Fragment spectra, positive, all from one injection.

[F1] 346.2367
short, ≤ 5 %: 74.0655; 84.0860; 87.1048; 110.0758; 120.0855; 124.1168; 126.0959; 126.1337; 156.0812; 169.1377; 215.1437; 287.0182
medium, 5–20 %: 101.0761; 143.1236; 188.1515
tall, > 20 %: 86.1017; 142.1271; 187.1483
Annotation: Best ion formula, uncertain: C16H32N3O5+. A better scan would help confirm this. Confidence 0.69. It comes off at 3.2 min.

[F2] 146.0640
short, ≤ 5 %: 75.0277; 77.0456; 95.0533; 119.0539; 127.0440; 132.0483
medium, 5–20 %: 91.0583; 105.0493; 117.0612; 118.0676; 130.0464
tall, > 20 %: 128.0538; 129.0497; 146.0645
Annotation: Losses from the precursor: H2O to 128.0538. Likely formula C6H11NOS ([M+H]+, ion C6H12NOS+). A better scan would help confirm this. Confidence 0.76. It comes off at 3.0 min.

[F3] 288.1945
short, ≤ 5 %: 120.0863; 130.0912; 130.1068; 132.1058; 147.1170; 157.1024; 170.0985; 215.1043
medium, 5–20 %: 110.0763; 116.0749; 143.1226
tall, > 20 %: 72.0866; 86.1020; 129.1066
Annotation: Likely formula C13H25N3O4 ([M+H]+, ion C13H26N3O4+). Some main peaks are unassigned, so the spectrum may be mixed. It comes off at 2.9 min.

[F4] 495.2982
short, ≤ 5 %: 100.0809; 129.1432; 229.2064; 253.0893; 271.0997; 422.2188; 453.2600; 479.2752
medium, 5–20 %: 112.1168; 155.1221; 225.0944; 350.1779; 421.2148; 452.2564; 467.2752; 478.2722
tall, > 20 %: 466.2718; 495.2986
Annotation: Losses from the precursor: NH3 to 478.2722. Main product ions: 478.2722 C28H36N3O4+, 466.2718 C27H36N3O4+, 421.2148 C25H29N2O4+. Likely formula C28H38N4O4 ([M+H]+, ion C28H39N4O4+). Class: Macrolactams. Confidence 0.77. It comes off at 3.2 min.
Possible structures for C28H38N4O4 [M+H]+ (probability): O=C1CC2NCCCNCCCCN(CCCN1)C(=O)CCc1ccc(O)c(c1)Oc1ccc2cc1 (in silico): 0.17; not listed: 0.83

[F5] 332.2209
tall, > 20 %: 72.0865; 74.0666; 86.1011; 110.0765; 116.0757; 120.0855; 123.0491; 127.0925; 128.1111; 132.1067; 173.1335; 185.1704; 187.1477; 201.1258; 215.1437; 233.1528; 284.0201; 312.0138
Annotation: Peaks explained: 233.1528 C10H21N2O4+, 187.1477 C14H19+, 173.1335 C13H17+. Likely formula C15H29N3O5 ([M+H]+, ion C15H30N3O5+). Some main peaks are unassigned, so the spectrum may be mixed. It comes off at 3.1 min.

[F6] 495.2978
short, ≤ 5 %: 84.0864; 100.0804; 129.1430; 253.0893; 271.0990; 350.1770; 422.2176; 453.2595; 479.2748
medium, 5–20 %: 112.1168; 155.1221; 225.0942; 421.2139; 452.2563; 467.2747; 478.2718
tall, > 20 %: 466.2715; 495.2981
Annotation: Losses from the precursor: NH3 to 478.2718. Fragments: 478.2718 C28H36N3O4+, 466.2715 C27H36N3O4+, 452.2563 C26H34N3O4+, 421.2139 C25H29N2O4+, 350.1770 C22H24NO3+, 225.0942 C15H13O2+. Likely formula C28H38N4O4 ([M+H]+, ion C28H39N4O4+). Class: Macrolactams. Confidence 0.77. It comes off at 3.2 min.
Possible structures for C28H38N4O4 [M+H]+ (probability): O=C1CC2NCCCNCCCCN(CCCN1)C(=O)CCc1ccc(O)c(c1)Oc1ccc2cc1 (in silico): 0.17; not listed: 0.83

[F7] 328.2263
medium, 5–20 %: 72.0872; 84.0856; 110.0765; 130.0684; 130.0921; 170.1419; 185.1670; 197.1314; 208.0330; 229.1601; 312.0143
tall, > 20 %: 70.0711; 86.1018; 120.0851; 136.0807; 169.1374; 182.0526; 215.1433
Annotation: Ion formula C16H30N3O4+; adduct and structure open. A better scan would help confirm this. Some main peaks are unassigned, so the spectrum may be mixed. It comes off at 3.1 min.

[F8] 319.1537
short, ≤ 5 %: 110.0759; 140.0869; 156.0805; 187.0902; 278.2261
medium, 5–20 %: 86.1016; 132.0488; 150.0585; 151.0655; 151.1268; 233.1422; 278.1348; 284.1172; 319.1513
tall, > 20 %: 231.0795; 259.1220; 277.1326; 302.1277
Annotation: Losses from the precursor: NH3 to 302.1277, H2O + NH3 to 284.1172. Fragments: 302.1277 C14H16N5O3+, 284.1172 C14H14N5O2+, 277.1326 C13H17N4O3+, 259.1220 C13H15N4O2+, 233.1422 C12H17N4O+, 231.0795 C12H11N2O3+. Best ion formula, uncertain: C14H19N6O3+. Confidence 0.77. It comes off at 2.8 min.

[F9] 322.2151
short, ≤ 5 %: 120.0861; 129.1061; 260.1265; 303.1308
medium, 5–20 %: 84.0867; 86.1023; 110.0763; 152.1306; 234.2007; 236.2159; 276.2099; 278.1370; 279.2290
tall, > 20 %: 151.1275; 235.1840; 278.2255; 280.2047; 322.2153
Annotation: Losses from the precursor: C2H2O to 280.2047, CO2 to 278.2255, CH2O2 to 276.2099. It comes off at 2.8 min.

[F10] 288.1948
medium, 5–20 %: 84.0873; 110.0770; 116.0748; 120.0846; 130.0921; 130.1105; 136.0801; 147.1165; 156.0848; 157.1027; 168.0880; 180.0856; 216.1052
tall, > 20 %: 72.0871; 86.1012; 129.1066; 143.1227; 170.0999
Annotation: Fragments: 157.1027 C12H13+, 147.1165 C11H15+. Likely formula C13H25N3O4 ([M+H]+, ion C13H26N3O4+). Some main peaks are unassigned, so the spectrum may be mixed. It comes off at 2.9 min.

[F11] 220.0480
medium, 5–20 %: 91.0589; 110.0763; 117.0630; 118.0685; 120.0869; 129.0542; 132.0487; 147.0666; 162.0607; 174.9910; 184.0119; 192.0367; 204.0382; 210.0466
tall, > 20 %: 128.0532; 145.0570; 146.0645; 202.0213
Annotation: Losses from the precursor: C2H7N to 174.9910. Tentative formulas, best first: C8H14NO2S2+ 0.19. It comes off at 3.0 min.

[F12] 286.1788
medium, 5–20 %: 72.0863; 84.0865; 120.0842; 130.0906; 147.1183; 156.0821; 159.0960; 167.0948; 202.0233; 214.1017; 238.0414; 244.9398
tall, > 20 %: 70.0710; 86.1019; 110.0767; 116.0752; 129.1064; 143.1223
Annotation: Likely formula C13H23N3O4 ([M+H]+, ion C13H24N3O4+). Some main peaks are unassigned, so the spectrum may be mixed. It comes off at 2.8 min.

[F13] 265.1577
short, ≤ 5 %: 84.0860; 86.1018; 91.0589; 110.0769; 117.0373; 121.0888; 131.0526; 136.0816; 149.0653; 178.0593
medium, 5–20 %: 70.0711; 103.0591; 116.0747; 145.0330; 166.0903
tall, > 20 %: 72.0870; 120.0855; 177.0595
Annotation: Likely formula C14H20N2O3 ([M+H]+, ion C14H21N2O3+). Some main peaks are unassigned, so the spectrum may be mixed. It comes off at 2.8 min.

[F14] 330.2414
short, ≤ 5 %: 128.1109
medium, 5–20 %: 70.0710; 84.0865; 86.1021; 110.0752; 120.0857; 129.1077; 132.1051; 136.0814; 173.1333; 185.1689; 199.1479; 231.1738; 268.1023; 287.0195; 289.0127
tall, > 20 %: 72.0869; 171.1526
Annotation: Best ion formula, uncertain: C16H32N3O4+. Some main peaks are unassigned, so the spectrum may be mixed. It comes off at 3.2 min.

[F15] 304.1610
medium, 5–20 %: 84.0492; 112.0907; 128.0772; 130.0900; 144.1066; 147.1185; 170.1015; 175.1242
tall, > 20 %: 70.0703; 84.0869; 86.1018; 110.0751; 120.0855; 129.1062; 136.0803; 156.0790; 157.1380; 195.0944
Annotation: Not annotated. It comes off at 2.9 min.

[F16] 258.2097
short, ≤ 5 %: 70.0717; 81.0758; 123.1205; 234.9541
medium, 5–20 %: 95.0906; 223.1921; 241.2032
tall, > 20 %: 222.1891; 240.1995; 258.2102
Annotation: Losses from the precursor: H2O to 240.1995, 2 H2O to 222.1891. Best ion formula, uncertain: C14H28NO3+. A better scan would help confirm this. Confidence 0.70. It comes off at 3.3 min.
Possible structures for C14H27NO3 [M+H]+ (probability): CC1NC(CCCCCCCC(=O)O)CCC1O: 0.13; not listed: 0.87

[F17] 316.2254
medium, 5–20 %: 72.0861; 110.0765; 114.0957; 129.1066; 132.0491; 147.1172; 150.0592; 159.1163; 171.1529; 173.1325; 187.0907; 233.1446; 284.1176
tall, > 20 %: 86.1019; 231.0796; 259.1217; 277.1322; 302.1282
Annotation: Best ion formula, uncertain: C15H30N3O4+. A better scan would help confirm this. Some main peaks are unassigned, so the spectrum may be mixed. It comes off at 2.8 min.

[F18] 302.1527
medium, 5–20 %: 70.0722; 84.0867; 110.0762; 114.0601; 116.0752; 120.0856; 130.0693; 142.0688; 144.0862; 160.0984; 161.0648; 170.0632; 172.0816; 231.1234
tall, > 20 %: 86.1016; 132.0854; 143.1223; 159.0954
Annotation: Best ion formula, uncertain: C16H20N3O3+. A better scan would help confirm this. Some main peaks are unassigned, so the spectrum may be mixed. It comes off at 3.2 min.

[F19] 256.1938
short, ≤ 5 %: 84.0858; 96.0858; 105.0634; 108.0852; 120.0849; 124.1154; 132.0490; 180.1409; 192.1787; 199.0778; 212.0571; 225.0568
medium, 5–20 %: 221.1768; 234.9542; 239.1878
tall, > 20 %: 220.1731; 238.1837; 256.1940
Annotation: Losses from the precursor: H2O to 238.1837, 2 H2O to 220.1731. Likely formula C14H25NO3 ([M+H]+, ion C14H26NO3+). A better scan would help confirm this. Confidence 0.83. It comes off at 2.9 min.

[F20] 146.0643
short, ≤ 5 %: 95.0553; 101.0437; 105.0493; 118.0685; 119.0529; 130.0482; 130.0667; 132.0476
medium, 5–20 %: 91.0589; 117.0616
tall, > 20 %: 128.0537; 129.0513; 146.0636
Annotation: Losses from the precursor: H2O to 128.0537. Likely formula C6H11NOS ([M+H]+, ion C6H12NOS+). A better scan would help confirm this. Confidence 0.78. It comes off at 3.0 min.

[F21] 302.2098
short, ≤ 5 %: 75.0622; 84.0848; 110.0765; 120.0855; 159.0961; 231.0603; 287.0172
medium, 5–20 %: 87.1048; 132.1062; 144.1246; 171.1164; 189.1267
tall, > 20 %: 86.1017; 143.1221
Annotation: Likely formula C14H27N3O4 ([M+H]+, ion C14H28N3O4+). Some main peaks are unassigned, so the spectrum may be mixed. It comes off at 3.3 min.

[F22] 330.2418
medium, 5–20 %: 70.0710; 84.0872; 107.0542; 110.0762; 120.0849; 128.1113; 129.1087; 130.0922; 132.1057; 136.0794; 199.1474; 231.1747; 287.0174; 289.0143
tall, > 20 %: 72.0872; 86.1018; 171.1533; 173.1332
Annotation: Best ion formula, uncertain: C16H32N3O4+. A better scan would help confirm this. Some main peaks are unassigned, so the spectrum may be mixed. It comes off at 3.2 min.

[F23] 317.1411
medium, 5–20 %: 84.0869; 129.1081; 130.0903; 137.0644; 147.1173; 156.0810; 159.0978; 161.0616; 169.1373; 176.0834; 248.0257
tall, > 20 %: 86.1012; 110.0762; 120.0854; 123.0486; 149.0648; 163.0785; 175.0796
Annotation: Best ion formula, uncertain: C18H21O5+. A better scan would help confirm this. Some main peaks are unassigned, so the spectrum may be mixed. It comes off at 3.1 min.

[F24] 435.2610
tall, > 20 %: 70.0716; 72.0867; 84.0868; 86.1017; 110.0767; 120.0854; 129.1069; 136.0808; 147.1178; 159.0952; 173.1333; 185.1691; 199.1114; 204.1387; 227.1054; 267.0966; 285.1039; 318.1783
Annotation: Unassigned. It comes off at 3.2 min.

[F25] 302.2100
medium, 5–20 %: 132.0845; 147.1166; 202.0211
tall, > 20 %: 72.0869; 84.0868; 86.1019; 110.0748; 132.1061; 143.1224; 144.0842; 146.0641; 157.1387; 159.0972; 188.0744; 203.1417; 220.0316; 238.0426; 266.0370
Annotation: Best ion formula, uncertain: C14H28N3O4+. A better scan would help confirm this. Some main peaks are unassigned, so the spectrum may be mixed. It comes off at 3.0 min.

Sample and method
Sample origin: Mus musculus
MS platform: impact
Treatment: Trypanosoma cruzi infection (CL+Luc)
Latitude and longitude as deposited: 32.84 N, 117.26 W
Time: day 17 post-infection
Health: Chagas disease (infected)
Extract: 50% methanol
Material: feces
Method: LC-MS C18 positive ESI, maXis Impact
Infection phase: post
